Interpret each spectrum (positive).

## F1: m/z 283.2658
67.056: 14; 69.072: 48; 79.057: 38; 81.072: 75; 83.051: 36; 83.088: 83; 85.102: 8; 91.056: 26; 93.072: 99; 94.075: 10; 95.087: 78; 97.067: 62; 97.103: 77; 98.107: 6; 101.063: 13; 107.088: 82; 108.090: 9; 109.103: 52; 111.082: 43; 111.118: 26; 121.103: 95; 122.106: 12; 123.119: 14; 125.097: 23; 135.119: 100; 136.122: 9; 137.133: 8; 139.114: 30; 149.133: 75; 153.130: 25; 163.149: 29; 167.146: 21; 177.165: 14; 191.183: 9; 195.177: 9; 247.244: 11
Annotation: Likely formula C18H34O2 ([M+H]+, ion C18H35O2+). (p = 0.86). RT 7.1 min.
Peak assignments: m/z 247.244 C18H31+; m/z 195.177 C13H23O+; m/z 149.133 C11H17+; m/z 137.133 C10H17+; m/z 135.119 C10H15+; m/z 125.097 C8H13O+; m/z 123.119 C9H15+; m/z 121.103 C9H13+; m/z 111.118 C8H15+; m/z 111.082 C7H11O+; m/z 109.103 C8H13+; m/z 97.103 C7H13+; m/z 97.067 C6H9O+; m/z 95.087 C7H11+; m/z 93.072 C7H9+; m/z 91.056 C7H7+; m/z 85.102 C6H13+

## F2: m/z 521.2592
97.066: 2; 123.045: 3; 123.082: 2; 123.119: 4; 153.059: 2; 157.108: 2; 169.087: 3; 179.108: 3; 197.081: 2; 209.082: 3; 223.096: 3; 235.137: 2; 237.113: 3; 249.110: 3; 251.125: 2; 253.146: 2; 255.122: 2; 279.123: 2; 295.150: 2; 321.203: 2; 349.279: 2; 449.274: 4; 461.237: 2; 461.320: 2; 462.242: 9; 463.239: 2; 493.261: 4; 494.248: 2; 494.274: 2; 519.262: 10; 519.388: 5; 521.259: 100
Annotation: Losses from the precursor: HCN to 494.248, C2H4O2 to 461.237. No confident formula. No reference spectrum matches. RT 8.1 min.

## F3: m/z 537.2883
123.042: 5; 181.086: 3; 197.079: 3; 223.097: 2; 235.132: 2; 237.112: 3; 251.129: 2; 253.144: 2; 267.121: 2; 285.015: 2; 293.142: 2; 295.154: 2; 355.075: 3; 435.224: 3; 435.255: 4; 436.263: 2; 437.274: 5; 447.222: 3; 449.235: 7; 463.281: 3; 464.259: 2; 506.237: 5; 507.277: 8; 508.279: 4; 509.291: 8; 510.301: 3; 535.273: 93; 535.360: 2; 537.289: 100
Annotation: Best ion formula, uncertain: C33H37N4O3+. A better scan would help confirm this. RT 8.4 min.

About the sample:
Species: Ceratotherium simum simum
Mass spectrometer: maXis
Preparation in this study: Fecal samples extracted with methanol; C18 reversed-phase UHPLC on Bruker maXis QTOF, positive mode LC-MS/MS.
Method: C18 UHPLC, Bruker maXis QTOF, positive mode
Extract: methanol
Material: feces
Dataset: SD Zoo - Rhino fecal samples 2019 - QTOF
Tags: rhino, transition, fecal metabolome
